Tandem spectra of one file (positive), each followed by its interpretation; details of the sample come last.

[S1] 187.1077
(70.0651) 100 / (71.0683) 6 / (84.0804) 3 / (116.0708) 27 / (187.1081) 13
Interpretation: [M+H]+ of C8H14N2O3; probably Alanyl-proline, CC(N)C(=O)N1CCCC1C(=O)O or a near isomer. It comes off at 82 s.
Fragment ions: 70.0651 C4H8N+; 116.0708 C5H10NO2+ loss of C3H5NO; 187.1081 C8H15N2O3+ (precursor)
Chance of each structure for C8H14N2O3 [M+H]+: Alanyl-proline, CC(N)C(=O)N1CCCC1C(=O)O, p=0.77; other, p=0.23

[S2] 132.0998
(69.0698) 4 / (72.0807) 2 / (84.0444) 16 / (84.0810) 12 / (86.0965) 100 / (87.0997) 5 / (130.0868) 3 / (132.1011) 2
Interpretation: Ion C6H14NO2+, likely [M+H]+ of C6H13NO2; structure open. It comes off at 103 s.
Fragment ions: 84.0444 C4H6NO+ loss of C2H8O; 84.0810 C5H10N+ loss of CH4O2; 86.0965 C5H12N+ loss of CH2O2; 132.1011 C6H14NO2+ (precursor)
Chance of each structure for C6H13NO2 [M+H]+: Isoleucine, CCC(C)C(N)C(=O)O, p=0.18; Leucine, CC(C)CC(N)C(=O)O, p=0.08; Norleucine, CCCCC(N)C(=O)O, p=0.05; other, p=0.69

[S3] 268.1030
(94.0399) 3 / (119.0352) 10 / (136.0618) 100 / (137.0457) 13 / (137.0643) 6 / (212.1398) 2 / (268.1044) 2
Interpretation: [M+H]+ of C10H13N5O4; best candidate, uncertain: Adenosine, Nc1ncnc2c1ncn2C1OC(CO)C(O)C1O. Likely class: Purine nucleosides. It comes off at 125 s.
Fragment ions: 119.0352 C5H3N4+; 136.0618 C5H6N5+; 137.0457 C5H5N4O+; 268.1044 C10H14N5O4+ (precursor)
Chance of each structure for C10H13N5O4 [M+H]+: Adenosine, Nc1ncnc2c1ncn2C1OC(CO)C(O)C1O, p=0.70; other, p=0.30

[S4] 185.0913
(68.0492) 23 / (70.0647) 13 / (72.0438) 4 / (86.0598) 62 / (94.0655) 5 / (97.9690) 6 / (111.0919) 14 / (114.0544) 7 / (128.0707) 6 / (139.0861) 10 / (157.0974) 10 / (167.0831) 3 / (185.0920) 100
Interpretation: Ion C8H13N2O3+, likely [M+H]+ of C8H12N2O3; structure open. It comes off at 131 s.
Fragment ions: 68.0492 C4H6N+; 70.0647 C4H8N+; 72.0438 C3H6NO+; 86.0598 C4H8NO+ loss of C4H5NO2; 94.0655 C6H8N+ loss of C2H5NO3; 111.0919 C6H11N2+ loss of C2H2O3; 114.0544 C5H8NO2+ loss of C3H5NO; 128.0707 C6H10NO2+ loss of C2H3NO; 139.0861 C7H11N2O+ loss of CH2O2; 157.0974 C7H13N2O2+ loss of CO; 185.0920 C8H13N2O3+ (precursor)
Chance of each structure for C8H12N2O3 [M+H]+: S,R,R-cyclo(Ala, OHPro), CC1N=C(O)C2CC(O)CN2C1=O, p=0.47; CN1CC(=O)N2CC(O)CC2C1=O, p=0.08; CC1NC(=O)C2C(O)CCN2C1=O (in silico), p=0.03; other, p=0.42

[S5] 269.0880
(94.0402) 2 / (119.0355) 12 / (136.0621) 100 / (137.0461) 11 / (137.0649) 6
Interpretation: The ion is C10H13N4O5+. This scan alone may not settle the call. It comes off at 163 s.

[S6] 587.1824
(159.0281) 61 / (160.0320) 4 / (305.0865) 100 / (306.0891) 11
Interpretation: Ion formula probably C22H28N8NaO10+. It comes off at 286 s.

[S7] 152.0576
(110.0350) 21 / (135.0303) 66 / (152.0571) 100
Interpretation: The ion is C5H6N5O+. It comes off at 292 s.
Fragment ions: 110.0350 C4H4N3O+ loss of CH2N2; 135.0303 C5H3N4O+ loss of NH3; 152.0571 C5H6N5O+ (precursor)

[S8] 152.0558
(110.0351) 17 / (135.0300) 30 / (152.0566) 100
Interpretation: The ion is C5H6N5O+. Likely class: Imidazopyrimidines. It comes off at 294 s.
Fragment ions: 110.0351 C4H4N3O+ loss of CH2N2; 135.0300 C5H3N4O+ loss of NH3; 152.0566 C5H6N5O+ (precursor)

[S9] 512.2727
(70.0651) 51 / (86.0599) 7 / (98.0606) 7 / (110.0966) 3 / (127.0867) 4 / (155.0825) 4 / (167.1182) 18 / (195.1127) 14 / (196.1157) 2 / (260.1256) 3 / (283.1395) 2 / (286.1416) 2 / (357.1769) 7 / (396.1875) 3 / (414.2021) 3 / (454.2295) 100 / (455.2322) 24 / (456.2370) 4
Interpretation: Low-mass fragments fit 98.0606 C5H8NO+, 86.0599 C4H8NO+, 70.0651 C4H8N+. Commonly read as 70.0651 (proline immonium), though other structures fit. Ranked ion formulas (unconfirmed): C29H36F2N3O3+ (score 0.14, explains 91%). It comes off at 360 s.

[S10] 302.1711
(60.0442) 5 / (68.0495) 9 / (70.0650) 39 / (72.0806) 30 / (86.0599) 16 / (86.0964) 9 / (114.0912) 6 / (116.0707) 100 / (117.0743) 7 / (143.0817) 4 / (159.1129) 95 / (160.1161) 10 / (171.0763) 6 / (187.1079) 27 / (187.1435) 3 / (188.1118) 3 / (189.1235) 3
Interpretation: [M+H]+ of C13H23N3O5; probably Ser-Val-Pro, CC(C)C(NC(=O)C(N)CO)C(=O)N1CCCC1C(=O)O or a near isomer. Likely class: Carboxylic acids and derivatives. It comes off at 362 s.
Fragment ions: 60.0442 C2H6NO+; 68.0495 C4H6N+; 70.0650 C4H8N+; 72.0806 C4H10N+; 86.0599 C4H8NO+; 86.0964 C5H12N+; 114.0912 C6H12NO+; 116.0707 C5H10NO2+; 159.1129 C7H15N2O2+; 171.0763 C7H11N2O3+; 187.1079 C8H15N2O3+
Chance of each structure for C13H23N3O5 [M+H]+: Ser-Val-Pro, CC(C)C(NC(=O)C(N)CO)C(=O)N1CCCC1C(=O)O, p=0.71; other, p=0.29

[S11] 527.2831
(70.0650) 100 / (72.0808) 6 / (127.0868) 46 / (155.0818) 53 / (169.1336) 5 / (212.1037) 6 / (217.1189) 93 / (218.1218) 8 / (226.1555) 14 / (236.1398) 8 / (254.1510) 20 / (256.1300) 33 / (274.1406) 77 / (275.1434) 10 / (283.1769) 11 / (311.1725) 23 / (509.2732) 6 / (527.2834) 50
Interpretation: Ion C23H39N6O8+, likely [M+H]+ of C23H38N6O8; structure open. It comes off at 382 s.
Fragment ions: 70.0650 C4H8N+; 72.0808 C4H10N+; 127.0868 C6H11N2O+; 155.0818 C7H11N2O2+; 169.1336 C9H17N2O+; 212.1037 C9H14N3O3+; 226.1555 C11H20N3O2+; 236.1398 C12H18N3O2+; 254.1510 C12H20N3O3+; 256.1300 C11H18N3O4+; 274.1406 C11H20N3O5+; 509.2732 C23H37N6O7+ loss of H2O; 527.2834 C23H39N6O8+ (precursor)
Chance of each structure for C23H38N6O8 [M+H]+: CC(C)C(NC(=O)C1CCCN1C(=O)CN)C(=O)NCC(=O)N1CCCC1C(=O)NC(C(=O)O)C(C)O (in silico), p=0.11; other, p=0.89

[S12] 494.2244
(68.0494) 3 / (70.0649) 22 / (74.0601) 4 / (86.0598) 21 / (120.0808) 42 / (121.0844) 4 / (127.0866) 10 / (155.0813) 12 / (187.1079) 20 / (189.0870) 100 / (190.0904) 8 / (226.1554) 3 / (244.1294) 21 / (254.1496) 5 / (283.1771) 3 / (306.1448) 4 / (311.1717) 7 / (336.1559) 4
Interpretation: Ion formula probably C20H33N5NaO8+. This ion alone may not settle the call. It comes off at 391 s.
Fragment ions: 70.0649 C4H8N+; 86.0598 C4H8NO+; 120.0808 C8H10N+; 127.0866 C6H11N2O+; 155.0813 C7H11N2O2+; 187.1079 C8H15N2O3+; 189.0870 C7H13N2O4+; 244.1294 C10H18N3O4+; 254.1496 C12H20N3O3+

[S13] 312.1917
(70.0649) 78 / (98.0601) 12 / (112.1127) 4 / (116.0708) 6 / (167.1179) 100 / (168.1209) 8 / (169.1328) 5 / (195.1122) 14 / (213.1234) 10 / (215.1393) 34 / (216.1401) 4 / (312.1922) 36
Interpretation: Ion C15H26N3O4+, likely [M+H]+ of C15H25N3O4; structure open. Likely class: Polypeptides. It comes off at 410 s.
Fragment ions: 70.0649 C4H8N+; 98.0601 C5H8NO+; 116.0708 C5H10NO2+; 167.1179 C9H15N2O+; 169.1328 C9H17N2O+; 195.1122 C10H15N2O2+; 213.1234 C10H17N2O3+ loss of C5H9NO; 215.1393 C10H19N2O3+ loss of C5H7NO; 312.1922 C15H26N3O4+ (precursor)
Chance of each structure for C15H25N3O4 [M+H]+: Pro-Pro-Val, CC(C)C(NC(=O)C1CCCN1C(=O)C1CCCN1)C(=O)O, p=0.39; Val-pro-pro, CC(C)C(N)C(=O)N1CCCC1C(=O)N1CCCC1C(=O)O, p=0.11; Pro-Val-Pro, CC(C)C(NC(=O)C1CCCN1)C(=O)N1CCCC1C(=O)O, p=0.07; other, p=0.43

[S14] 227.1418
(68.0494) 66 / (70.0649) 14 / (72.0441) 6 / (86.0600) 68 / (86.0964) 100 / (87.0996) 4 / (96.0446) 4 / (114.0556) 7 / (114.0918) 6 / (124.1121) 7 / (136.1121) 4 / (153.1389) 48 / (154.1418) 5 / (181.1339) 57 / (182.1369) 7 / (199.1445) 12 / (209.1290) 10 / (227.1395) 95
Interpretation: Unknown. It comes off at 425 s.

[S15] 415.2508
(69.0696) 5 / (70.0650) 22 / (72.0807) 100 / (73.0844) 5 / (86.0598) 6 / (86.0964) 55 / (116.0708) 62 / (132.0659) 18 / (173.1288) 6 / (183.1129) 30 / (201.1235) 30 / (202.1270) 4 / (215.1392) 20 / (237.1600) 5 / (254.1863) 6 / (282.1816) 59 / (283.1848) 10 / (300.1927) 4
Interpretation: Low-mass fragments fit 132.0659 C5H10NO3+, 116.0708 C5H10NO2+, 86.0964 C5H12N+, 86.0598 C4H8NO+, 72.0807 C4H10N+, 70.0650 C4H8N+, 69.0696 C5H9+. Commonly read as 86.0964 (leucine or isoleucine immonium), 70.0650 (proline immonium), though other structures fit. It comes off at 428 s.

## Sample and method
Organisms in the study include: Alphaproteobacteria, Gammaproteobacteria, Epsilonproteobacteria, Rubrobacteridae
Acquired on: maXis
Run details: material: bacterial cells; extract: acetone extract of biomass; method: C18 reversed phase, positive ESI, maXis QToF
Project: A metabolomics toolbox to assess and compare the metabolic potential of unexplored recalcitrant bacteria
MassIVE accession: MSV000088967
